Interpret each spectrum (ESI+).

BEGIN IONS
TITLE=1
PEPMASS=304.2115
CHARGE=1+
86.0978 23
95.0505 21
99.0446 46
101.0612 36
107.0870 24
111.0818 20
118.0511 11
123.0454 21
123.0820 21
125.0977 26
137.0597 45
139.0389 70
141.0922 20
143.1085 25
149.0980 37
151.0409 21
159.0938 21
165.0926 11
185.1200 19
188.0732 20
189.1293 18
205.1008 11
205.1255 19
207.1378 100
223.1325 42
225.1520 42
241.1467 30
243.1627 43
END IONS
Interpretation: Best ion formula, uncertain: C15H30NO5+. A better scan would help confirm this. Retention time: 118 s.

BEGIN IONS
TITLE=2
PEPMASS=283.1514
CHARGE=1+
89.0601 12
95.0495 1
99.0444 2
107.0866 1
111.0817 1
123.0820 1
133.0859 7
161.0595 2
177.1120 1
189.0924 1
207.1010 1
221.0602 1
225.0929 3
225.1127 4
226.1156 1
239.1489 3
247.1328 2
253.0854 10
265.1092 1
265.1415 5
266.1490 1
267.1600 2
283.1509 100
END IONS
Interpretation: Best ion formula, uncertain: C13H24NaO5+. (p = 0.53). Retention time: 103 s.
Peaks: 89.0601 C4H9O2+; 95.0495 C6H7O+; 99.0444 C5H7O2+; 107.0866 C8H11+; 133.0859 C6H13O3+; 177.1120 C8H17O4+; 265.1415 C13H22NaO4+; 283.1509 C13H24NaO5+ (precursor)

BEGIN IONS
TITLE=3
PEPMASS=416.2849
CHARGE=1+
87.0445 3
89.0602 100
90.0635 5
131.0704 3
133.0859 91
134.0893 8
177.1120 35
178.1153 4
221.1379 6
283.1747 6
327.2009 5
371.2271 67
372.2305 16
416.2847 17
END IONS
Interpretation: C18H42NO9+; most likely C18H38O9 as [M+NH4]+. No structure assigned. Likely class: Organooxygen compounds. (p = 0.84). Retention time: 120 s.
Structure candidates for C18H38O9 [M+NH4]+, most likely first: 3,6,9,12,15,18,21,24-octaoxahexacosan-1-ol, CCOCCOCCOCCOCCOCCOCCOCCOCCO, p=0.41; other, p=0.59
Peaks: 89.0602 C4H9O2+; 133.0859 C6H13O3+; 177.1120 C8H17O4+; 221.1379 C10H21O5+; 283.1747 C12H27O7+; 327.2009 C14H31O8+; 371.2271 C16H35O9+; 416.2847 C18H42NO9+ (precursor)

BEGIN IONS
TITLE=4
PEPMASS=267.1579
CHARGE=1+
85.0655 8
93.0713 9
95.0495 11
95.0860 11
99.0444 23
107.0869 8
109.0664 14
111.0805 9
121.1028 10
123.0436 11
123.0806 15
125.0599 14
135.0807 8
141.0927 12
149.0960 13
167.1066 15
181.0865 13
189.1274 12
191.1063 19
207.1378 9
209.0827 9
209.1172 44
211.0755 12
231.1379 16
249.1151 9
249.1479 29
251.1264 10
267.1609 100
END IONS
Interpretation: C15H23O4+; most likely C15H22O4 as [M+H]+. No structure assigned. (p = 0.79). Retention time: 118 s.
Peaks: 85.0655 C5H9O+; 95.0495 C6H7O+; 95.0860 C7H11+; 99.0444 C5H7O2+; 111.0805 C7H11O+; 123.0436 C7H7O2+; 123.0806 C8H11O+; 125.0599 C7H9O2+; 135.0807 C9H11O+; 149.0960 C10H13O+; 167.1066 C10H15O2+; 181.0865 C10H13O3+; 189.1274 C13H17O+; 191.1063 C12H15O2+; 207.1378 C13H19O2+; 209.1172 C12H17O3+; 231.1379 C15H19O2+; 249.1479 C15H21O3+; 267.1609 C15H23O4+ (precursor)

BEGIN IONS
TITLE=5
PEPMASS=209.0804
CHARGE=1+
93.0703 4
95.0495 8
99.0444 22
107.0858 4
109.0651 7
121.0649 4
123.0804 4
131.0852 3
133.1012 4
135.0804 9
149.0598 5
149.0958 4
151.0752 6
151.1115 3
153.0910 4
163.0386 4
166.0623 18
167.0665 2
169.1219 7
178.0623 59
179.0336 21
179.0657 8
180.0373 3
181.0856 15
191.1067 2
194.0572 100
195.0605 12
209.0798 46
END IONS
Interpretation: C11H13O4+; most likely C11H12O4 as [M+H]+. No structure assigned. (p = 0.82). Retention time: 111 s.
Structure candidates for C11H12O4 [M+H]+, most likely first: 4,6,7-trimethoxy-1-benzofuran, COc1cc(OC)c2ccoc2c1OC, p=0.21; 4,5,7-trimethoxy-2-benzofuran, COc1cc(OC)c2cocc2c1OC, p=0.04; 4,5,6-trimethoxy-1-benzofuran, COc1cc2occc2c(OC)c1OC, p=0.04; other, p=0.71
Peaks: 93.0703 C7H9+; 95.0495 C6H7O+; 99.0444 C5H7O2+; 109.0651 C7H9O+; 135.0804 C9H11O+; 149.0598 C9H9O2+; 151.0752 C9H11O2+; 166.0623 C9H10O3+•; 178.0623 C10H10O3+•; 179.0336 C9H7O4+; 181.0856 C10H13O3+; 194.0572 C10H10O4+•; 209.0798 C11H13O4+ (precursor)

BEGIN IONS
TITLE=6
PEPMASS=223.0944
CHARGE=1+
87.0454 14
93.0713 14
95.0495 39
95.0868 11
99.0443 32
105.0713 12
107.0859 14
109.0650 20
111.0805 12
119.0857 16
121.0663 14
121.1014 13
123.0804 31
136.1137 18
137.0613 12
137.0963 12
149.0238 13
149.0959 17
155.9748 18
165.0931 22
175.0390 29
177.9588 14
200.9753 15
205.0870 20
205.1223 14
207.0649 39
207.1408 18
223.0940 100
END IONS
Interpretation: Best ion formula, uncertain: C10H16NaO4+. A better scan would help confirm this. Retention time: 110 s.

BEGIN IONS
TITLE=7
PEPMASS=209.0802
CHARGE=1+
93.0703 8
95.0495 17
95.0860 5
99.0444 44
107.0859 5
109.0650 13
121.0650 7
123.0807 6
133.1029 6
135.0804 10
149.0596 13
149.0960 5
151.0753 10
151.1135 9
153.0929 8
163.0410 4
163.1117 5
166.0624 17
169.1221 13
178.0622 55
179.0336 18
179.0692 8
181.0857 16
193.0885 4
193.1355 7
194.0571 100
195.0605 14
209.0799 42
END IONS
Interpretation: C11H13O4+; most likely C11H12O4 as [M+H]+. No structure assigned. (p = 0.82). Retention time: 105 s.
Structure candidates for C11H12O4 [M+H]+, most likely first: 4,6,7-trimethoxy-1-benzofuran, COc1cc(OC)c2ccoc2c1OC, p=0.21; 4,5,7-trimethoxy-2-benzofuran, COc1cc(OC)c2cocc2c1OC, p=0.04; 4,5,6-trimethoxy-1-benzofuran, COc1cc2occc2c(OC)c1OC, p=0.04; other, p=0.71
Peaks: 93.0703 C7H9+; 95.0495 C6H7O+; 95.0860 C7H11+; 99.0444 C5H7O2+; 107.0859 C8H11+; 109.0650 C7H9O+; 121.0650 C8H9O+; 123.0807 C8H11O+; 135.0804 C9H11O+; 149.0596 C9H9O2+; 151.0753 C9H11O2+; 166.0624 C9H10O3+•; 178.0622 C10H10O3+•; 179.0336 C9H7O4+; 181.0857 C10H13O3+; 194.0571 C10H10O4+•; 209.0799 C11H13O4+ (precursor)

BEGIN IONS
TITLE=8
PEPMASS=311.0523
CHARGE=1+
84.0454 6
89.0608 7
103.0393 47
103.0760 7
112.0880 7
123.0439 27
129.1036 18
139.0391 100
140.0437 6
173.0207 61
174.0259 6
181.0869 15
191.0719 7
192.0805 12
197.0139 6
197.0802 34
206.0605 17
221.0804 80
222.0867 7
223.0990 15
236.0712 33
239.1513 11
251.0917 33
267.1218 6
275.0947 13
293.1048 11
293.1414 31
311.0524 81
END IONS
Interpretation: Small ions: 139.0391 C7H7O3+, 103.0760 C5H11O2+, 103.0393 C4H7O3+. Candidate ion formulas, none certain: C12H16KO7+, score 0.11. Retention time: 104 s.

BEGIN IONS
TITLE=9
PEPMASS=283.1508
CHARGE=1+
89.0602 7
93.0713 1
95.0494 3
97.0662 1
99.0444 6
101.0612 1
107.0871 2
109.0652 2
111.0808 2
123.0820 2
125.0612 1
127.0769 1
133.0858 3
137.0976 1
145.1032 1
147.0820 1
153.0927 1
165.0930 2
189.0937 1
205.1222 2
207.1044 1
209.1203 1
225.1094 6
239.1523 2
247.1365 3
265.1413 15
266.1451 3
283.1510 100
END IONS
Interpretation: C13H24NaO5+; most likely C13H24O5 as [M+Na]+. No structure assigned. A better scan would help confirm this. (p = 0.78). Retention time: 116 s.
Peaks: 89.0602 C4H9O2+; 95.0494 C6H7O+; 99.0444 C5H7O2+; 109.0652 C7H9O+; 111.0808 C7H11O+; 133.0858 C6H13O3+; 205.1222 C13H17O2+; 225.1094 C10H18NaO4+; 265.1413 C13H22NaO4+; 283.1510 C13H24NaO5+ (precursor)

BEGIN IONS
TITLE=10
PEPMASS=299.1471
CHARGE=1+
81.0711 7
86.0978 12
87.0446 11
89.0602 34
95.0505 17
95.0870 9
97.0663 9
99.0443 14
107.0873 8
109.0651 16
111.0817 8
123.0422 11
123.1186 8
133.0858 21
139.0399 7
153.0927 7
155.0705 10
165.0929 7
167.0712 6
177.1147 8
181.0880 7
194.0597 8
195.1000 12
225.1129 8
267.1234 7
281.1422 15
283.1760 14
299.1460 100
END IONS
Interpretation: Small ions: 133.0858 C6H13O3+, 109.0651 C7H9O+, 99.0443 C5H7O2+, 89.0602 C4H9O2+, 87.0446 C4H7O2+. Commonly read as 133.0858 (polyethylene glycol unit), 89.0602 (polyethylene glycol unit), though other structures fit. Retention time: 119 s.

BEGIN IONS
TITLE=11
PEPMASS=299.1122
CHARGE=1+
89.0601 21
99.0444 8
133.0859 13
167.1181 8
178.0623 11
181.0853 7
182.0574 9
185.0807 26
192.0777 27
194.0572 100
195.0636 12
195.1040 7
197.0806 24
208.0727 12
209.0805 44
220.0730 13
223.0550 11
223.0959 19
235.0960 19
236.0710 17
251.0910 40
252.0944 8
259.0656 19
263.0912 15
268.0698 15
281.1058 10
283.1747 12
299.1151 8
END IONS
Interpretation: C14H19O7+; most likely C14H18O7 as [M+H]+. No structure assigned. (p = 0.81). Retention time: 113 s.
Peaks: 89.0601 C4H9O2+; 99.0444 C5H7O2+; 133.0859 C6H13O3+; 178.0623 C10H10O3+•; 181.0853 C10H13O3+; 185.0807 C9H13O4+; 192.0777 C11H12O3+•; 194.0572 C10H10O4+•; 197.0806 C10H13O4+; 208.0727 C11H12O4+•; 209.0805 C11H13O4+; 220.0730 C12H12O4+•; 223.0959 C12H15O4+; 235.0960 C13H15O4+; 251.0910 C13H15O5+; 263.0912 C14H15O5+; 299.1151 C14H19O7+ (precursor)

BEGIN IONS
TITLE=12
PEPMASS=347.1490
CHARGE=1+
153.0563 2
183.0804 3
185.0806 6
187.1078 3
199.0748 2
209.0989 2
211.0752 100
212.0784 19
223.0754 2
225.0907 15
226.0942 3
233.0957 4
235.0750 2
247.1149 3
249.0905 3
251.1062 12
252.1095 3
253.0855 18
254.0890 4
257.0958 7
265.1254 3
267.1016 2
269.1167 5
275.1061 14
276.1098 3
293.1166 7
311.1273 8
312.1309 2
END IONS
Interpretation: Tentatively Oc1ccc2cc1-c1cc(ccc1O)CC(O)C(O)CC(O)C(O)C2 or a related isomer (C19H22O6, [M+H]+). (p = 0.51). Retention time: 117 s.
Structure candidates for C19H22O6 [M+H]+, most likely first: Oc1ccc2cc1-c1cc(ccc1O)CC(O)C(O)CC(O)C(O)C2, p=0.35; Oc1ccc2cc1-c1cc(ccc1O)CC(O)C(O)C(O)CC(O)C2, p=0.11; other, p=0.54
Peaks: 185.0806 C9H13O4+; 211.0752 C14H11O2+; 225.0907 C15H13O2+; 251.1062 C17H15O2+; 253.0855 C16H13O3+; 257.0958 C19H13O+; 269.1167 C17H17O3+; 275.1061 C19H15O2+; 293.1166 C19H17O3+; 311.1273 C19H19O4+

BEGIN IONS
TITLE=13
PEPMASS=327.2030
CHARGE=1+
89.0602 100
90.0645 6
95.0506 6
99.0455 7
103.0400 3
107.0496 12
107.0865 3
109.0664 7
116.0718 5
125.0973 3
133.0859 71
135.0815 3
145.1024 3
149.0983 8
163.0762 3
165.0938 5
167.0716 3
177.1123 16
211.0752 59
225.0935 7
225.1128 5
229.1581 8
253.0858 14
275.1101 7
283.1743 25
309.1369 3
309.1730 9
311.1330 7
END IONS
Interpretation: Small ions: 133.0859 C6H13O3+, 107.0496 C7H7O+, 89.0602 C4H9O2+. Commonly read as 133.0859 (polyethylene glycol unit), 89.0602 (polyethylene glycol unit), though other structures fit. Retention time: 116 s.

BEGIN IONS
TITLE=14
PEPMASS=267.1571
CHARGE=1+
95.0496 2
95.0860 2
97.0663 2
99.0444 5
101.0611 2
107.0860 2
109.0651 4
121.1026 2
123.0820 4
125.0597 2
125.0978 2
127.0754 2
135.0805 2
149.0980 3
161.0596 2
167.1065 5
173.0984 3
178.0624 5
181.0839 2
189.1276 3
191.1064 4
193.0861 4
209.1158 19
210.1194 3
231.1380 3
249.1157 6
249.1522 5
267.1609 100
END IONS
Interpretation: Small ions: 127.0754 C7H11O2+, 125.0597 C7H9O2+, 99.0444 C5H7O2+, 95.0860 C7H11+. Retention time: 123 s.

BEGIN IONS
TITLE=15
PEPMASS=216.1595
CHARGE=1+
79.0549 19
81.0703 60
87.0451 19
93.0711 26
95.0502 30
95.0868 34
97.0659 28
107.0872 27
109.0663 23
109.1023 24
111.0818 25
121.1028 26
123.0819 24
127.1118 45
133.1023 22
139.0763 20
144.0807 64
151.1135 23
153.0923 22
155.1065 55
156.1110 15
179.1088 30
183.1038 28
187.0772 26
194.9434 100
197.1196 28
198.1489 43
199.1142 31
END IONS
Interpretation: Composition C11H22NO3+; not identified further. Retention time: 125 s.

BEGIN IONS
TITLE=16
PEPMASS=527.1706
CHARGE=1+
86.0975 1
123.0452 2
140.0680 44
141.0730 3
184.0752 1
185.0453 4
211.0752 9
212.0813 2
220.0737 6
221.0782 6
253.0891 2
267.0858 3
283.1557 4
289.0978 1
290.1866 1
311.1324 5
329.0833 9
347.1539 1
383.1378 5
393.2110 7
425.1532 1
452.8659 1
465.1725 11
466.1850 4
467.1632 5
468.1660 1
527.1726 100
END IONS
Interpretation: C22H32NaO13+; most likely C22H32O13 as [M+Na]+. No structure assigned. Retention time: 121 s.

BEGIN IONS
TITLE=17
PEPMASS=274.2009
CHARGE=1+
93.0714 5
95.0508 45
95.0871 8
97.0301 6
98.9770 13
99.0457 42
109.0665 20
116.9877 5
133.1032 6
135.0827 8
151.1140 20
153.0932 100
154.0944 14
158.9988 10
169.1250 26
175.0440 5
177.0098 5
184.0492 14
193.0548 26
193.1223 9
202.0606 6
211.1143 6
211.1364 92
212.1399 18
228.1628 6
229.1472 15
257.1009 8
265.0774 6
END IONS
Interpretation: Best ion formula, uncertain: C14H28NO4+. A better scan would help confirm this. Much of the strong signal is not assigned to this ion. Retention time: 115 s.

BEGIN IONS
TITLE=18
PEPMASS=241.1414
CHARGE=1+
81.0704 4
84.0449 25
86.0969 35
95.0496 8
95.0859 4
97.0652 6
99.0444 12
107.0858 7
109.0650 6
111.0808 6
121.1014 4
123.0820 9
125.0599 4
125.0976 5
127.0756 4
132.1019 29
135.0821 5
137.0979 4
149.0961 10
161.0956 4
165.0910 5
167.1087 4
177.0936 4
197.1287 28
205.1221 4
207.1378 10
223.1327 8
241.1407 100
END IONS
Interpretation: Small ions: 132.1019 C6H14NO2+, 86.0969 C5H12N+. Commonly read as 86.0969 (leucine or isoleucine immonium), though other structures fit. Retention time: 118 s.

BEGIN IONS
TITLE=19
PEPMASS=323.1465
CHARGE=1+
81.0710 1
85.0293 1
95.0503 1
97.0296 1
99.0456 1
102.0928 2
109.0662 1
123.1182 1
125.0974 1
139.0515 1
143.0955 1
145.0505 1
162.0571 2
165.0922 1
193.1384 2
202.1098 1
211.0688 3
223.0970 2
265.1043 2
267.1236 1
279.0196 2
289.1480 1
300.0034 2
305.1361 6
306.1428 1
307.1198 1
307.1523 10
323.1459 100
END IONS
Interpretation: C15H24NaO6+; most likely C15H24O6 as [M+Na]+. No structure assigned. Retention time: 116 s.

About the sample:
Source given for the study: environmental samples
Instrument: Q Exactive
Preparation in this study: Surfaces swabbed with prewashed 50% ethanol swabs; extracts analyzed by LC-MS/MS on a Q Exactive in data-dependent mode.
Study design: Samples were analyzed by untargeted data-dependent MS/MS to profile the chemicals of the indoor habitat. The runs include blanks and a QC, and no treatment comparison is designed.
Extract: 50% ethanol swab
Setting: roommates apartment
Material: surface swab
Dataset: MS Human Habitat Group 4
Repository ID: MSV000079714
